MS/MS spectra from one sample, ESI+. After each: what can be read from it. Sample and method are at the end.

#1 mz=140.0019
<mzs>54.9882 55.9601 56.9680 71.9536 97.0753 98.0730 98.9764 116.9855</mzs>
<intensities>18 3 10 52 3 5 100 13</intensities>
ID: Likely inorganic or metal-containing ion. Estimated probability 0.80. RT 1.2 min.

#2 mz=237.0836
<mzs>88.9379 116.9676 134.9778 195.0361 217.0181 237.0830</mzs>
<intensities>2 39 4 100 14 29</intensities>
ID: Likely calcium adduct ion: CaC8H21O3S+. Estimated probability 0.93. RT 1.4 min.

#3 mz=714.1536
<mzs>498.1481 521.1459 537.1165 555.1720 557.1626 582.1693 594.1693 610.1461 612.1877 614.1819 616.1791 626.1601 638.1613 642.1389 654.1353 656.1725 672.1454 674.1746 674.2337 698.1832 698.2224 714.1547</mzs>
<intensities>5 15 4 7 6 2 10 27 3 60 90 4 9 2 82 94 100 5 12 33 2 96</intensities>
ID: Precursor loses C2H2O to 672.1454, C2H4O2 to 654.1353, H3PO4 to 616.1791. RT 0.8 min.

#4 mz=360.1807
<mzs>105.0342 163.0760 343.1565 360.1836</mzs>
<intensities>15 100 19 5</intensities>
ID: [M+NH4]+ of C20H22O5; a weak lead is Di(propylene glycol) dibenzoate, CC(COCC(C)OC(=O)c1ccccc1)OC(=O)c1ccccc1 or something close to it. Estimated probability 0.58. RT 0.9 min.
Chance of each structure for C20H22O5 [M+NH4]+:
Di(propylene glycol) dibenzoate, CC(COCC(C)OC(=O)c1ccccc1)OC(=O)c1ccccc1: 40%
3-(3-benzoyloxypropoxy)propyl benzoate, O=C(OCCCOCCCOC(=O)c1ccccc1)c1ccccc1: 8%
2-(2-benzoyloxypropoxy)propyl benzoate, CC(COC(=O)c1ccccc1)OCC(C)OC(=O)c1ccccc1: 4%
2-(1-benzoyloxypropan-2-yloxy)propyl benzoate, CC(COC(=O)c1ccccc1)OC(C)COC(=O)c1ccccc1: 3%
other: 45%
Assigned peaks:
105.0342 C7H5O+
163.0760 C10H11O2+
343.1565 C20H23O5+
360.1836 precursor

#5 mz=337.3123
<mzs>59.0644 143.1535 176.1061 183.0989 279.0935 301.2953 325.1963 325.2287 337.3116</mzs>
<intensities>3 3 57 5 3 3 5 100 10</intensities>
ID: Tentative composition C22H41O2+. Possibly formed in the source. Much of the strong signal is not assigned to this ion. RT 1.3 min.

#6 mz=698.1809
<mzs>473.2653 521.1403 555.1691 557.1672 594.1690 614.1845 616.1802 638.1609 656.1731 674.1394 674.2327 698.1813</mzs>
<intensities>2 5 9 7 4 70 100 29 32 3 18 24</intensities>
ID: Precursor loses C2H2O to 656.1731, C2H4O2 to 638.1609. RT 0.8 min.

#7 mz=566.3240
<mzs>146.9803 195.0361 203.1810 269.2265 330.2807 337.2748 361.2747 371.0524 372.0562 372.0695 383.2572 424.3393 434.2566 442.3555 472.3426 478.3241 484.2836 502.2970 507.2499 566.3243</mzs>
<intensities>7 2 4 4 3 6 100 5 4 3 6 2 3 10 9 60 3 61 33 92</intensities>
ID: Tentative composition C28H50NNaO7P+. Estimated probability 0.56. RT 1.3 min.
Assigned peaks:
203.1810 C15H23+
269.2265 C20H29+
337.2748 C21H37O3+
361.2747 C23H37O3+
472.3426 C27H47NNaO4+
478.3241 C28H47O4P+•
502.2970 C25H45NO7P+
507.2499 C25H41NaO7P+
566.3243 precursor

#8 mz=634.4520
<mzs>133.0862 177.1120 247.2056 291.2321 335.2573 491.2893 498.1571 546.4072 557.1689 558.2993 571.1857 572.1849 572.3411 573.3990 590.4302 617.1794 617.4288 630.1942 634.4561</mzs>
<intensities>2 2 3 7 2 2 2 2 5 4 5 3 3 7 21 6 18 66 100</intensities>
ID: Ion formula C33H64NO10+; adduct and structure open. A better scan would help confirm this. RT 1.4 min.

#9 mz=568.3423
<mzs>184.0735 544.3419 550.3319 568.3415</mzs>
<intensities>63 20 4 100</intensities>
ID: Tentatively the lipid LPC 22:6 (C30H50NO7P, [M+H]+). Estimated probability 0.52. RT 1.2 min.
Assigned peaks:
184.0735 C5H15NO4P+
550.3319 C30H49NO6P+
568.3415 precursor

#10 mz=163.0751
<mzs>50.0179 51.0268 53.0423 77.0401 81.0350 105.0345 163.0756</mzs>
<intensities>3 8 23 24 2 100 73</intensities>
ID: Tentative composition C10H11O2+. Possibly formed in the source. Estimated probability 0.69. RT 0.9 min.
Assigned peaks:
105.0345 C7H5O+
163.0756 precursor

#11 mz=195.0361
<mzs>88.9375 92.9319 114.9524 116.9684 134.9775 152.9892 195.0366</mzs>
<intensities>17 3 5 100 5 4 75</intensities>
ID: Likely inorganic or metal-containing ion. Estimated probability 0.80. RT 1.2 min.

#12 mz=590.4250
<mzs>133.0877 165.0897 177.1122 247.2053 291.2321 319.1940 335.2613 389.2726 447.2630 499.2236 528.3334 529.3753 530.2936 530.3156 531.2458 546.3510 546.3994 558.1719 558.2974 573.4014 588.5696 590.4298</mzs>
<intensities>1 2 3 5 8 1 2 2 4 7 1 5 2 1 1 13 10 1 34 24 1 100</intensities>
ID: Tentative composition C31H60NO9+. A better scan would help confirm this. RT 1.4 min.

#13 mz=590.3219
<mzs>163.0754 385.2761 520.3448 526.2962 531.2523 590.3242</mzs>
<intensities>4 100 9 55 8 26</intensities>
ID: Likely the lipid LPC 22:6 (C30H50NO7P, [M+Na]+). Estimated probability 0.79. RT 1.2 min.
Assigned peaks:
385.2761 C25H37O3+
526.2962 C27H45NO7P+
531.2523 C27H41NaO7P+
590.3242 precursor

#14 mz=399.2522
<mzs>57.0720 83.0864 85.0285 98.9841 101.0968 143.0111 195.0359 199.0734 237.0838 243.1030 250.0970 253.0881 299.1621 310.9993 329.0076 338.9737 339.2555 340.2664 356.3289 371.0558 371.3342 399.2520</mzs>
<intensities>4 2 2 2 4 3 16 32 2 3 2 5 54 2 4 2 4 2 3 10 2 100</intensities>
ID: Tentatively Tri(butoxyethyl)phosphate, CCCCOCCOP(=O)(OCCOCCCC)OCCOCCCC (C18H39O7P, [M+H]+). Estimated probability 0.58. RT 1.2 min.
Chance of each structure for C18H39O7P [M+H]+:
Tri(butoxyethyl)phosphate, CCCCOCCOP(=O)(OCCOCCCC)OCCOCCCC: 67%
tris[1-(2-methylpropoxy)ethyl] phosphate, CC(C)COC(C)OP(=O)(OC(C)OCC(C)C)OC(C)OCC(C)C: 10%
tris(1-propoxypropyl) phosphate, CCCOC(CC)OP(=O)(OC(CC)OCCC)OC(CC)OCCC: 5%
other: 18%
Assigned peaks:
85.0285 C4H5O2+
101.0968 C6H13O+
143.0111 C2H8O5P+
199.0734 C6H16O5P+
299.1621 C12H28O6P+
399.2520 precursor

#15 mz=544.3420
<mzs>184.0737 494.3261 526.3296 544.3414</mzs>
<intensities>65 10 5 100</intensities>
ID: Tentatively the lipid LPC 20:4 (C28H50NO7P, [M+H]+). Estimated probability 0.51. RT 1.2 min.
Assigned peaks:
184.0737 C5H15NO4P+
494.3261 C24H49NO7P+
526.3296 C28H49NO6P+
544.3414 precursor

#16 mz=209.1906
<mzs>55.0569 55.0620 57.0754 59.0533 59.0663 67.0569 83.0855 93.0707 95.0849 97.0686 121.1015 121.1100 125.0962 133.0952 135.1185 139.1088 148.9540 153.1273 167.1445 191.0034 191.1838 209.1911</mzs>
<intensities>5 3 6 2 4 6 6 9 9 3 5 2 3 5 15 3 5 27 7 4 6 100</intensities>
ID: Ion formula C14H25O+; adduct and structure open. RT 0.8 min.

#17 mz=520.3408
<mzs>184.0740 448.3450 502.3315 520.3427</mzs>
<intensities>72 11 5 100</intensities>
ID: Likely formula C26H50NO7P ([M+H]+, ion C26H51NO7P+). Estimated probability 0.93. RT 1.2 min.
Assigned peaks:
184.0740 C5H15NO4P+
502.3315 C26H49NO6P+
520.3427 precursor

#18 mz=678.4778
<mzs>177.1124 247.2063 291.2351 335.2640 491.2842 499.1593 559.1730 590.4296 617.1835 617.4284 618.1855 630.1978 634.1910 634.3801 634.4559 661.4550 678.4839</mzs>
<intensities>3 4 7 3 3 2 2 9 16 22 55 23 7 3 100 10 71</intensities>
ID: Tentative composition C35H68NO11+. A better scan would help confirm this. Estimated probability 0.88. RT 1.4 min.
Assigned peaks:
590.4296 C31H60NO9+
617.4284 C33H61O10+
634.4559 C33H64NO10+
661.4550 C35H65O11+
678.4839 precursor

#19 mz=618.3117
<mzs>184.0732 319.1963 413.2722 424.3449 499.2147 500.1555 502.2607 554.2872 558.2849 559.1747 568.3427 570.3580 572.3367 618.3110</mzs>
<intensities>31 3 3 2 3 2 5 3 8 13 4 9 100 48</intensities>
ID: Formula candidates: C33H48NO8S+, score 0.11. RT 1.3 min.

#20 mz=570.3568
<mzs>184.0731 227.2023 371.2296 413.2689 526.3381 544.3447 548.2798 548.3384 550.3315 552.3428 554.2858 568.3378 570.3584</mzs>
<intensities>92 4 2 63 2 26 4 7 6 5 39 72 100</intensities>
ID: Tentative composition C30H53NO7P+. A better scan would help confirm this. Estimated probability 0.79. RT 1.3 min.
Assigned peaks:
184.0731 C5H15NO4P+
413.2689 C19H42O7P+
570.3584 precursor

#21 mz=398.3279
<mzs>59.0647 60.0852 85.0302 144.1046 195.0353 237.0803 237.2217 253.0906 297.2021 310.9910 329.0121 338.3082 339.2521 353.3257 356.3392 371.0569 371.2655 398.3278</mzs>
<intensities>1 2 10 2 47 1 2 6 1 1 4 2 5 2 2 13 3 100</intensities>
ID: Tentative composition C23H44NO4+. A better scan would help confirm this. RT 1.2 min.

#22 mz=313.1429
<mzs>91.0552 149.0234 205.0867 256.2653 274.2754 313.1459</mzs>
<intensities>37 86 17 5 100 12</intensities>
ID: [M+H]+ of C19H20O4; probably Benzyl butyl phthalate, CCCCOC(=O)c1ccccc1C(=O)OCc1ccccc1 or a near isomer. Estimated probability 0.78. RT 1.1 min.
Chance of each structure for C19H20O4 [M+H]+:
Benzyl butyl phthalate, CCCCOC(=O)c1ccccc1C(=O)OCc1ccccc1: 78%
other: 22%
Assigned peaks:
91.0552 C7H7+
149.0234 C8H5O3+
205.0867 C12H13O3+
313.1459 precursor

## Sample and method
Sample origin: Rattus norvegicus
Preparation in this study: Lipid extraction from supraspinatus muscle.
Sample: health: rotator cuff tear; time: 10 days after surgery; setting: right shoulder; material: supraspinatus muscle
Title: Metabolomics Workbench ST000666 - GNPS - Rat Rotator Cuff Lipidomics
